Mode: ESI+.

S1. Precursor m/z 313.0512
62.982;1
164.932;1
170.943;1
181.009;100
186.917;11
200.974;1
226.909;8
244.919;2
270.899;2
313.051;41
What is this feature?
Losses from the precursor: C5H8O4 to 181.009. Candidate ion formulas, none certain: C9H17N2O6S2+ (50% of fragment height); C14H11F2O6+ (41% of fragment height). Retention time: 0.3 min.

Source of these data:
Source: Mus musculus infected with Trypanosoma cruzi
Acquired on: q-exactive plus
Treatment: Trypanosoma cruzi infection
Material: left ventricle, inner wall
Health: chronic Chagas disease
Study: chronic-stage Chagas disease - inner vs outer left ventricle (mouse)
Keywords: Chagas disease, chronic-stage, mouse model, chemical cartography, left ventricle, spatial mapping
